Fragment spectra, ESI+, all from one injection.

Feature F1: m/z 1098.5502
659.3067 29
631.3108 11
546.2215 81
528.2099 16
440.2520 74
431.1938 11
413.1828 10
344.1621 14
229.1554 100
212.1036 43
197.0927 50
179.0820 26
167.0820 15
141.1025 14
Fragments with one fitting formula: 167.0820 C8H11N2O2+, 141.1025 C7H13N2O+. tR 658 s.

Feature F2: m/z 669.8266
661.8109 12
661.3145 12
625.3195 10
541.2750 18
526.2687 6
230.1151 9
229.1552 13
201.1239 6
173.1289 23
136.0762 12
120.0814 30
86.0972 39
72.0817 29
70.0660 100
Fragments with one fitting formula: 173.1289 C8H17N2O2+, 136.0762 C8H10NO+, 120.0814 C8H10N+, 86.0972 C5H12N+. Possible markers: 120.0814 (phenylalanine immonium), 86.0972 (leucine or isoleucine immonium). tR 660 s.

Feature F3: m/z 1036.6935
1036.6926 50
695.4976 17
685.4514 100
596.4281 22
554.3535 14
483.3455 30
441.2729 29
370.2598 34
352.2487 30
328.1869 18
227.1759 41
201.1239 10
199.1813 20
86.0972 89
C53H94N7O13+; most likely C53H93N7O13 as [M+H]+. No structure assigned. Likely class: Peptidomimetics. tR 663 s.
Candidates for C53H93N7O13 [M+H]+, with the chance of each: Surfactin C, CC(C)CCCCCCCCCC1CC(O)=NC(CCC(=O)O)C(O)=NC(CC(C)C)C(O)=NC(CC(C)C)C(O)=NC(C(C)C)C(O)=NC(CC(=O)O)C(O)=NC(CC(C)C)C(O)=NC(CC(C)C)C(=O)O1 (30%); CCCCCCCCCCCCC1CC(=O)NC(CCC(=O)O)C(=O)NC(CC(C)C)C(=O)NC(CC(C)C)C(=O)NC(C(C)C)C(=O)NC(CC(=O)O)C(=O)NC(CC(C)C)C(=O)NC(CC(C)C)C(=O)O1 (15%); CC(C)CCCCCCCCCCC1OC(=O)C(CC(C)C)NC(=O)C(CC(C)C)NC(=O)C(CC(=O)O)NC(=O)C(C(C)C)NC(=O)C(CC(C)C)NC(=O)C(CC(C)C)NC(=O)C(CCC(=O)O)NC1=O (7%); CCC(C)CCCCCCCCC1CC(O)=NC(CCC(=O)O)C(O)=NC(CC(C)C)C(O)=NC(CC(C)C)C(O)=NC(C(C)C)C(O)=NC(CC(=O)O)C(O)=NC(CC(C)C)C(O)=NC(CC(C)C)C(=O)O1 (6%); CCC(C)CCCCCCCCC1CC(=O)NC(CCC(=O)O)C(=O)NC(CC(C)C)C(=O)NC(CC(C)C)C(=O)NC(C(C)C)C(=O)NC(CC(=O)O)C(=O)NC(CC(C)C)C(=O)NC(C(C)CC)C(=O)O1 (5%); other (37%)

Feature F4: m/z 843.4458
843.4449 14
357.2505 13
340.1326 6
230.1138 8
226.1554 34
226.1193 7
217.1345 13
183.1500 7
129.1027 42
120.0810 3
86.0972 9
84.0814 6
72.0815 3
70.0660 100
Best ion formula, uncertain: C49H59N6O7+. tR 663 s.

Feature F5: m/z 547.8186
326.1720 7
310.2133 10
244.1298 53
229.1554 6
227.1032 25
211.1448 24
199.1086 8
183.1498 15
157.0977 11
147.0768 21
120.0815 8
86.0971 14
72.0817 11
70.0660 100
Fragments with one fitting formula: 157.0977 C7H13N2O2+, 147.0768 C5H11N2O3+, 120.0815 C8H10N+, 86.0971 C5H12N+. tR 664 s.

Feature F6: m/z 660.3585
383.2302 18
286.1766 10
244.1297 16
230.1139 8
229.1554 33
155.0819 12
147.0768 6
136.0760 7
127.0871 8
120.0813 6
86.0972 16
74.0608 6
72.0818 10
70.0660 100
Best ion formula, uncertain: C28H50N7O11+. This spectrum alone may not be enough to confirm it. tR 667 s.

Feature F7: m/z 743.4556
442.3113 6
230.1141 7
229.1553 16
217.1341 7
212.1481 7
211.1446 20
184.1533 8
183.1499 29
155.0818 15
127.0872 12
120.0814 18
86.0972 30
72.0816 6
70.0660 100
C38H60N7O8+; most likely C38H59N7O8 as [M+H]+. No structure assigned. The selected precursor is its M+1 isotope peak. tR 669 s.

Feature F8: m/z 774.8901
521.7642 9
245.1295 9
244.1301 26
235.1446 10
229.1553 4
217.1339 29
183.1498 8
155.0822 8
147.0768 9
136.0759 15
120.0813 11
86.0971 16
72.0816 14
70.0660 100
Fragments with one fitting formula: 155.0822 C7H11N2O2+, 147.0768 C5H11N2O3+, 136.0759 C8H10NO+, 120.0813 C8H10N+, 86.0971 C5H12N+. Possible markers: 136.0759 (tyrosine immonium), 86.0971 (leucine or isoleucine immonium). tR 672 s.

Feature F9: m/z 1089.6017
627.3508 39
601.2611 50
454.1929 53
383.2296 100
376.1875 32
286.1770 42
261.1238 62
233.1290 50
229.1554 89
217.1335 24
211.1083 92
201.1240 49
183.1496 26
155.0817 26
[M+H]+ of C55H80N10O13; a weak lead is CCC(C)C(NC(=O)C1CCCN1C(=O)CNC(=O)C1CCCN1C(=O)C(Cc1ccccc1)NC(=O)C1CCCN1C(=O)C(Cc1ccc(O)cc1)NC(=O)C(NC(=O)C(CC(C)C)NC(=O)C(N)CO)C(C)C)C(=O)O or something close to it. tR 673 s.

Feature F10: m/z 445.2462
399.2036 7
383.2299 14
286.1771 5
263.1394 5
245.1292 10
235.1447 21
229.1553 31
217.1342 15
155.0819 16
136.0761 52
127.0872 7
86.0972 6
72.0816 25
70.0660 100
Best ion formula, uncertain: C23H33N4O5+. Possibly formed in the source. tR 675 s.

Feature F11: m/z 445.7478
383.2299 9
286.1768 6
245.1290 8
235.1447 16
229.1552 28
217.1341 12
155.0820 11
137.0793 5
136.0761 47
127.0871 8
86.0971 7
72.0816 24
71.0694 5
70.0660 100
Fragments with one fitting formula: 155.0820 C7H11N2O2+, 136.0761 C8H10NO+, 127.0871 C6H11N2O+, 86.0971 C5H12N+. Possible markers: 136.0761 (tyrosine immonium). tR 675 s.

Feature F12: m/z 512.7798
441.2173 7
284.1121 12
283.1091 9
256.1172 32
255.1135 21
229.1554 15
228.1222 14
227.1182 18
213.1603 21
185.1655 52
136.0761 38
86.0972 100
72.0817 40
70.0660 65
Fragments with one fitting formula: 136.0761 C8H10NO+, 86.0972 C5H12N+. Possible markers: 136.0761 (tyrosine immonium), 86.0972 (leucine or isoleucine immonium). tR 676 s.

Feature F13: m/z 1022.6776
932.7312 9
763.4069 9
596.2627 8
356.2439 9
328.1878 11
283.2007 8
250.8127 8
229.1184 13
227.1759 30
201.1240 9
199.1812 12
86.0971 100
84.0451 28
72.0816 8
C52H92N7O13+; most likely C52H91N7O13 as [M+H]+. No structure assigned. tR 677 s.
Candidates for C52H91N7O13 [M+H]+, with the chance of each: Surfactin B, CC(C)CCCCCCCCC1CC(=O)NC(CCC(=O)O)C(=O)NC(CC(C)C)C(=O)NC(CC(C)C)C(=O)NC(C(C)C)C(=O)NC(CC(=O)O)C(=O)NC(CC(C)C)C(=O)NC(CC(C)C)C(=O)O1 (30%); CCC(C)CCCCCCCC1CC(=O)NC(CCC(=O)O)C(=O)NC(CC(C)C)C(=O)NC(CC(C)C)C(=O)NC(C(C)C)C(=O)NC(CC(=O)O)C(=O)NC(CC(C)C)C(=O)NC(CC(C)C)C(=O)O1 (13%); CCC(C)C1NC(=O)C(CC(C)C)NC(=O)C(CC(=O)O)NC(=O)C(C(C)C)NC(=O)C(CC(C)C)NC(=O)C(CC(C)C)NC(=O)C(CCC(=O)O)NC(=O)CC(CCCCCCCCC(C)C)OC1=O (12%); Surfactin, CCCCCCCCCCCC1CC(=O)NC(CCC(=O)O)C(=O)NC(CC(C)C)C(=O)NC(CC(C)C)C(=O)NC(C(C)C)C(=O)NC(CC(=O)O)C(=O)NC(CC(C)C)C(=O)NC(CC(C)C)C(=O)O1 (10%); other (35%)

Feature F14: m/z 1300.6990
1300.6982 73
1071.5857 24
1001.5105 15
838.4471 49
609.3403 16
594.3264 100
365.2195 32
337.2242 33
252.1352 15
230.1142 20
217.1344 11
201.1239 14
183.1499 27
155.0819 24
Best ion formula, uncertain: C64H94N13O16+. tR 680 s.

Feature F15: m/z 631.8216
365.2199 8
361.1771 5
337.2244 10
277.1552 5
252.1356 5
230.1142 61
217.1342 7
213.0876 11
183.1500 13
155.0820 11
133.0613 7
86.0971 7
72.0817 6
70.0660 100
Fragments with one fitting formula: 155.0820 C7H11N2O2+, 86.0971 C5H12N+. tR 680 s.

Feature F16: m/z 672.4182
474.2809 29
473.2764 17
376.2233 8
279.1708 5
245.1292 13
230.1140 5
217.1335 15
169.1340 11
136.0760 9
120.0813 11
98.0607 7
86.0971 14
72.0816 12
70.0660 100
C35H55N6O7+; most likely C35H54N6O7 as [M+H]+. No structure assigned. Likely class: Polypeptides. The selected precursor is its M+1 isotope peak. tR 680 s.

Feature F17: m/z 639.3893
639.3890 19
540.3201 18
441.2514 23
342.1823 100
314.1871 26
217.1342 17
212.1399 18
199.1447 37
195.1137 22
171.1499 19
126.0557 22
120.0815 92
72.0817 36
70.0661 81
Best ion formula, uncertain: C34H51N6O6+. tR 681 s.
Candidates for C34H50N6O6 [M+H]+, with the chance of each: CC(C)C1NC(=O)C(Cc2ccccc2)NC(=O)C2CCCN2C(=O)C2CCCN2C(=O)C(C(C)C)NC(=O)C(C(C)C)NC1=O (in silico) (10%); other (90%)

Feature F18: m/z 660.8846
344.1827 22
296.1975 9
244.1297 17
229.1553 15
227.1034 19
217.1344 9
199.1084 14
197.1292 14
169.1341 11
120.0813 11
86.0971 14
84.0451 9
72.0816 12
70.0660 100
Fragments with one fitting formula: 169.1341 C9H17N2O+, 120.0813 C8H10N+, 86.0971 C5H12N+, 84.0451 C4H6NO+. tR 683 s.

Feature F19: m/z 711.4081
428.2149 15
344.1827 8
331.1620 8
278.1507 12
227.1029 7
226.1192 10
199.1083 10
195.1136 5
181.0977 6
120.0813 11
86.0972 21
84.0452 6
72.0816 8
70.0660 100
Fragments with one fitting formula: 120.0813 C8H10N+, 86.0972 C5H12N+, 84.0452 C4H6NO+. Possible markers: 86.0972 (leucine or isoleucine immonium). tR 684 s.

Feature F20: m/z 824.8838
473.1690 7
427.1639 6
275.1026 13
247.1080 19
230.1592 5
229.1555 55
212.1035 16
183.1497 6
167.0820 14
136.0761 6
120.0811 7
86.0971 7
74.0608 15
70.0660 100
Fragments with one fitting formula: 167.0820 C8H11N2O2+, 136.0761 C8H10NO+, 120.0811 C8H10N+, 86.0971 C5H12N+. tR 684 s.

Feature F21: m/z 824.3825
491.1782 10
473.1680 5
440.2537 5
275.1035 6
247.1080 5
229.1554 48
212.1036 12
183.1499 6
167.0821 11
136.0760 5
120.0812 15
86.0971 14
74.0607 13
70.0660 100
Fragments with one fitting formula: 167.0821 C8H11N2O2+, 136.0760 C8H10NO+, 120.0812 C8H10N+, 86.0971 C5H12N+, 74.0607 C3H8NO+. tR 684 s.

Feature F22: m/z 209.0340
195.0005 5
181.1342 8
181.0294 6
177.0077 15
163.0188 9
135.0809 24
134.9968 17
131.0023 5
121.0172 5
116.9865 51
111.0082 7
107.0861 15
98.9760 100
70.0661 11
Probably not a sample metabolite as such: calcium adduct ion, CaC6H12NO3Na+. tR 686 s.

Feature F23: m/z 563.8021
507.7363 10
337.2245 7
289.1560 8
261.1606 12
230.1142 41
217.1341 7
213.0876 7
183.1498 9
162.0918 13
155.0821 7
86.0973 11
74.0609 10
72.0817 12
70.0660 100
Fragments with one fitting formula: 155.0821 C7H11N2O2+. tR 689 s.

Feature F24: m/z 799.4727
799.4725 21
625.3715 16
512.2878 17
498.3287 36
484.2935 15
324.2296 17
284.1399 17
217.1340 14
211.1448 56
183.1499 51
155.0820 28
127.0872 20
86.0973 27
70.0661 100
Fragments with one fitting formula: 155.0820 C7H11N2O2+, 127.0872 C6H11N2O+. tR 689 s.

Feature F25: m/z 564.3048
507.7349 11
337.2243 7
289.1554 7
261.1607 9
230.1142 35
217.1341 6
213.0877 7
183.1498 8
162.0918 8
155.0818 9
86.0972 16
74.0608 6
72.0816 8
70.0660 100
Best ion formula, uncertain: C27H42N5O8+. This spectrum alone may not be enough to confirm it. tR 690 s.

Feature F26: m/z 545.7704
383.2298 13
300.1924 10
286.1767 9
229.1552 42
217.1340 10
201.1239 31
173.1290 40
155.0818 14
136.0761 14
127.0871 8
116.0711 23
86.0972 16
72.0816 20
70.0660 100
Fragments with one fitting formula: 173.1290 C8H17N2O2+, 155.0818 C7H11N2O2+, 136.0761 C8H10NO+, 116.0711 C5H10NO2+, 86.0972 C5H12N+. Possible markers: 86.0972 (leucine or isoleucine immonium). tR 692 s.

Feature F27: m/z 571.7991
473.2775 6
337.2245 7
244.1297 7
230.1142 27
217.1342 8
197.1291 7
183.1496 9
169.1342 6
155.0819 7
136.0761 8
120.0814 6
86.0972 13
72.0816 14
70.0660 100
Fragments with one fitting formula: 169.1342 C9H17N2O+, 155.0819 C7H11N2O2+, 136.0761 C8H10NO+, 120.0814 C8H10N+, 86.0972 C5H12N+. tR 692 s.

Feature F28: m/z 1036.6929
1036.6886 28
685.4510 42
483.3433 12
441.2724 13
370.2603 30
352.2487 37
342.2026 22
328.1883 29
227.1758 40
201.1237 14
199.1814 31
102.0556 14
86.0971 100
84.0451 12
C53H94N7O13+; most likely C53H93N7O13 as [M+H]+. No structure assigned. Likely class: Peptidomimetics. tR 693 s.
Candidates for C53H93N7O13 [M+H]+, with the chance of each: Surfactin C, CC(C)CCCCCCCCCC1CC(O)=NC(CCC(=O)O)C(O)=NC(CC(C)C)C(O)=NC(CC(C)C)C(O)=NC(C(C)C)C(O)=NC(CC(=O)O)C(O)=NC(CC(C)C)C(O)=NC(CC(C)C)C(=O)O1 (30%); CCCCCCCCCCCCC1CC(=O)NC(CCC(=O)O)C(=O)NC(CC(C)C)C(=O)NC(CC(C)C)C(=O)NC(C(C)C)C(=O)NC(CC(=O)O)C(=O)NC(CC(C)C)C(=O)NC(CC(C)C)C(=O)O1 (15%); CC(C)CCCCCCCCCCC1OC(=O)C(CC(C)C)NC(=O)C(CC(C)C)NC(=O)C(CC(=O)O)NC(=O)C(C(C)C)NC(=O)C(CC(C)C)NC(=O)C(CC(C)C)NC(=O)C(CCC(=O)O)NC1=O (7%); CCC(C)CCCCCCCCC1CC(O)=NC(CCC(=O)O)C(O)=NC(CC(C)C)C(O)=NC(CC(C)C)C(O)=NC(C(C)C)C(O)=NC(CC(=O)O)C(O)=NC(CC(C)C)C(O)=NC(CC(C)C)C(=O)O1 (6%); CCC(C)CCCCCCCCC1CC(=O)NC(CCC(=O)O)C(=O)NC(CC(C)C)C(=O)NC(CC(C)C)C(=O)NC(C(C)C)C(=O)NC(CC(=O)O)C(=O)NC(CC(C)C)C(=O)NC(C(C)CC)C(=O)O1 (5%); other (37%)

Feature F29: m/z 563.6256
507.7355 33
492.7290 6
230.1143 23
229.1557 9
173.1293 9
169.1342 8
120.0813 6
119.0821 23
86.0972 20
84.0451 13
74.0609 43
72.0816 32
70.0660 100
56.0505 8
Fragments with one fitting formula: 173.1293 C8H17N2O2+, 169.1342 C9H17N2O+, 119.0821 C4H11N2O2+, 86.0972 C5H12N+, 84.0451 C4H6NO+. Possible markers: 86.0972 (leucine or isoleucine immonium). tR 701 s.

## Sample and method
Organism or sample type: Pseudomonas putida
MS platform: Q Exactive
Preparation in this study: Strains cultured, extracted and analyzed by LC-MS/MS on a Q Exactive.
Strain: 16YSM-E48
Project: Tiny Earth JGI strains Batch 1
Repository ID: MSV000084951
